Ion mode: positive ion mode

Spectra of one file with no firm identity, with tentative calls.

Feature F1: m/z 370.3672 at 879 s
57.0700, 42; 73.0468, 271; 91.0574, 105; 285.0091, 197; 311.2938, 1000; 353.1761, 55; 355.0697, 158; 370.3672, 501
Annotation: [M]+ of C23H48NO2; probably Choline stearate, CCCCCCCCCCCCCCCCCC(=O)OCC[N+](C)(C)C or a near isomer. Likely class: Organonitrogen compounds.
Chance of each structure for C23H48NO2 [M]+: 0.74 Choline stearate, CCCCCCCCCCCCCCCCCC(=O)OCC[N+](C)(C)C; 0.26 not listed
Peaks: m/z 57.0700 C4H9+; m/z 311.2938 C20H39O2+ loss of C3H9N; m/z 370.3672 precursor

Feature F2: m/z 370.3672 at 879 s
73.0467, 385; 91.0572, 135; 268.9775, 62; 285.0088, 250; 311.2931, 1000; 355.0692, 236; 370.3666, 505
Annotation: [M]+ of C23H48NO2; probably Choline stearate, CCCCCCCCCCCCCCCCCC(=O)OCC[N+](C)(C)C or a near isomer.

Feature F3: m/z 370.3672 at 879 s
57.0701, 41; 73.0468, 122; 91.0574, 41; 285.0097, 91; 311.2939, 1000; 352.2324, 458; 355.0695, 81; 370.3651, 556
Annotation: [M]+ of C23H48NO2; probably Choline stearate, CCCCCCCCCCCCCCCCCC(=O)OCC[N+](C)(C)C or a near isomer. Likely class: Organonitrogen compounds.
Chance of each structure for C23H48NO2 [M]+: 0.72 Choline stearate, CCCCCCCCCCCCCCCCCC(=O)OCC[N+](C)(C)C; 0.28 not listed
Peaks: m/z 57.0701 C4H9+; m/z 311.2939 C20H39O2+ loss of C3H9N; m/z 370.3651 precursor

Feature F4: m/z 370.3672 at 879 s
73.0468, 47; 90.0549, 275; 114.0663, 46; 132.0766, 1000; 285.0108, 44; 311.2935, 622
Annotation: Ion formula probably C23H48NO2+.

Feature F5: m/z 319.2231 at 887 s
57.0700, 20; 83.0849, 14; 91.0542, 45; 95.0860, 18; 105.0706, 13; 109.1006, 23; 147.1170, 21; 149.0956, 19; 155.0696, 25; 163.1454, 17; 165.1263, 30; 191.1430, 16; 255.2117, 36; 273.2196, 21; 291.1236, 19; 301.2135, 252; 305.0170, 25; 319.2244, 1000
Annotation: Formula candidates: C15H31N2O5+ (60% of fragment height); C18H32NaO3+ (69% of fragment height). Losses from the precursor: H2O to 301.2135. Low-mass fragments fit 109.1006 C8H13+, 105.0706 C8H9+, 95.0860 C7H11+, 91.0542 C7H7+, 83.0849 C6H11+, 57.0700 C4H9+. Possible markers: 91.0542 (benzyl or tropylium).

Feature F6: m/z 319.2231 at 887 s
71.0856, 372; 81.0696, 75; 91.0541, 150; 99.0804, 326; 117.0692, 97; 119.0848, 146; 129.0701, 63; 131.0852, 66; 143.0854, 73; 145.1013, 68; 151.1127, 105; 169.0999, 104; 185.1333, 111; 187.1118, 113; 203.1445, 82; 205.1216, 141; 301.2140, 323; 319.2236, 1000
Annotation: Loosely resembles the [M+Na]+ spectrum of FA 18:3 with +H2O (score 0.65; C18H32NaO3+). Losses from the precursor: H2O to 301.2140. Low-mass fragments fit 119.0848 C9H11+, 117.0692 C9H9+, 99.0804 C6H11O+, 91.0541 C7H7+, 81.0696 C6H9+, 71.0856 C5H11+. Possible markers: 91.0541 (benzyl or tropylium).

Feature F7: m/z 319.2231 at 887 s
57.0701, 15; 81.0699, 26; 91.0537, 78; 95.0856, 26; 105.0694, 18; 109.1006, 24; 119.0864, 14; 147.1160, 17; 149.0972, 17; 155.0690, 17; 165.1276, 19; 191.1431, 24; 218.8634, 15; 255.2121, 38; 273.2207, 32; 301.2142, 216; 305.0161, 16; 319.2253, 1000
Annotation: Formula candidates: C18H32NaO3+ (61% of fragment height). Losses from the precursor: H2O to 301.2142. Low-mass fragments fit 165.1276 C11H17O+, 109.1006 C8H13+, 105.0694 C8H9+, 95.0856 C7H11+, 91.0537 C7H7+, 81.0699 C6H9+, 57.0701 C4H9+. Possible markers: 91.0537 (benzyl or tropylium).

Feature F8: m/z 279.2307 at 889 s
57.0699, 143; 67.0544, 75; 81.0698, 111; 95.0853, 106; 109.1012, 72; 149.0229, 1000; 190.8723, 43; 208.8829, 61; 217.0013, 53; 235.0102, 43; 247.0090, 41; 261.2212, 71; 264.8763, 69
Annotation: Composition C18H31O2+; not identified further. Some main peaks are unassigned, so the spectrum may be mixed.

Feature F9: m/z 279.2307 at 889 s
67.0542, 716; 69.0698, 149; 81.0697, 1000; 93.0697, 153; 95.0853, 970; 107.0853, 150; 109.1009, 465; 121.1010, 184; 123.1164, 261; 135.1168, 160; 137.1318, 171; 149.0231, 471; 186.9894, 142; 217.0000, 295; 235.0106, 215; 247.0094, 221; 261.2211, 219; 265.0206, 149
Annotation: Formula candidates: C18H31O2+ (69% of fragment height). Under C18H31O2+: peaks explained: 261.2211 C18H29O+, 137.1318 C10H17+, 135.1168 C10H15+, 123.1164 C9H15+, 121.1010 C9H13+, 109.1009 C8H13+, 107.0853 C8H11+, 95.0853 C7H11+, 93.0697 C7H9+, 81.0697 C6H9+, 69.0698 C5H9+, 67.0542 C5H7+. Losses from the precursor: H2O to 261.2211.

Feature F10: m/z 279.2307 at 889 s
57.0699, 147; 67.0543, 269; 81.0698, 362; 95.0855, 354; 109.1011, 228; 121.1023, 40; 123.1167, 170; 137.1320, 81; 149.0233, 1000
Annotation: Composition C18H31O2+; not identified further. Likely class: Fatty Acyls.
Peaks: m/z 57.0699 C4H9+; m/z 67.0543 C5H7+; m/z 81.0698 C6H9+; m/z 95.0855 C7H11+; m/z 109.1011 C8H13+; m/z 123.1167 C9H15+; m/z 137.1320 C10H17+

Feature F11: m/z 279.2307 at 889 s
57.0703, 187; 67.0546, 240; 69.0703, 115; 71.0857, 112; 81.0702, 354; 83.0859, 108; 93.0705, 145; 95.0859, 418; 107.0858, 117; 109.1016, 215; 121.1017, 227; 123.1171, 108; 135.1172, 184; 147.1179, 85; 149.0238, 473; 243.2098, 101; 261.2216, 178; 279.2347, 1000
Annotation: Losses from the precursor: H2O to 261.2216, 2 H2O to 243.2098. Low-mass fragments fit 135.1172 C10H15+, 123.1171 C9H15+, 121.1017 C9H13+, 109.1016 C8H13+, 107.0858 C8H11+, 95.0859 C7H11+, 93.0705 C7H9+, 83.0859 C6H11+, 81.0702 C6H9+, 71.0857 C5H11+, 69.0703 C5H9+, 67.0546 C5H7+, 57.0703 C4H9+.

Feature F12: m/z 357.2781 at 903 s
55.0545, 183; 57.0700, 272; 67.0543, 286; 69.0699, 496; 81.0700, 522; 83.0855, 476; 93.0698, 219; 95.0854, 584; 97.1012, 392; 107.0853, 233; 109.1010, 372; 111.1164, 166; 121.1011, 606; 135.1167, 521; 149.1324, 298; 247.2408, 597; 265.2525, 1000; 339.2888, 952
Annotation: Low-mass fragments fit 149.1324 C11H17+, 135.1167 C10H15+, 121.1011 C9H13+, 111.1164 C8H15+, 109.1010 C8H13+, 107.0853 C8H11+, 97.1012 C7H13+, 95.0854 C7H11+, 93.0698 C7H9+, 83.0855 C6H11+, 81.0700 C6H9+, 69.0699 C5H9+, 67.0543 C5H7+, 57.0700 C4H9+, 55.0545 C4H7+.

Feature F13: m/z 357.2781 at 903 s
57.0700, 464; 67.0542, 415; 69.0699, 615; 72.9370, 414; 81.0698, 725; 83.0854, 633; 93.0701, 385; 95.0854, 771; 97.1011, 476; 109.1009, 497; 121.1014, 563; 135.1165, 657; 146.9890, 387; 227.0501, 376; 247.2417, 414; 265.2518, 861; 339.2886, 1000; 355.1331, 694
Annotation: Low-mass fragments fit 135.1165 C10H15+, 121.1014 C9H13+, 109.1009 C8H13+, 97.1011 C7H13+, 95.0854 C7H11+, 93.0701 C7H9+, 83.0854 C6H11+, 81.0698 C6H9+, 69.0699 C5H9+, 67.0542 C5H7+, 57.0700 C4H9+.

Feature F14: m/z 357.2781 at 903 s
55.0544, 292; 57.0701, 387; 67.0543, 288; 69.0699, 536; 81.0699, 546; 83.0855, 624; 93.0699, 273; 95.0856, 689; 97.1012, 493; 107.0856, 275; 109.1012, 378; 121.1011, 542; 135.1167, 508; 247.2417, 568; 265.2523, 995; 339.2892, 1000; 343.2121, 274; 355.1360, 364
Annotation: Composition C24H37O2+; not identified further.
Peaks: m/z 55.0544 C4H7+; m/z 57.0701 C4H9+; m/z 67.0543 C5H7+; m/z 69.0699 C5H9+; m/z 81.0699 C6H9+; m/z 83.0855 C6H11+; m/z 93.0699 C7H9+; m/z 95.0856 C7H11+; m/z 97.1012 C7H13+; m/z 107.0856 C8H11+; m/z 109.1012 C8H13+; m/z 121.1011 C9H13+; m/z 135.1167 C10H15+; m/z 247.2417 C18H31+; m/z 265.2523 C18H33O+ loss of C6H4O

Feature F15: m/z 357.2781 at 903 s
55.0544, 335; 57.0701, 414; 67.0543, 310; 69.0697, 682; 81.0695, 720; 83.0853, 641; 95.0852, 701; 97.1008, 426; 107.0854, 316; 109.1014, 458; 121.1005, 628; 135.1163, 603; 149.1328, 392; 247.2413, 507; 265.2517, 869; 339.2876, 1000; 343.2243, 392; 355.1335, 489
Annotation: Composition C24H37O2+; not identified further.
Peaks: m/z 55.0544 C4H7+; m/z 57.0701 C4H9+; m/z 67.0543 C5H7+; m/z 69.0697 C5H9+; m/z 81.0695 C6H9+; m/z 83.0853 C6H11+; m/z 95.0852 C7H11+; m/z 97.1008 C7H13+; m/z 107.0854 C8H11+; m/z 109.1014 C8H13+; m/z 121.1005 C9H13+; m/z 135.1163 C10H15+; m/z 149.1328 C11H17+; m/z 247.2413 C18H31+; m/z 265.2517 C18H33O+ loss of C6H4O
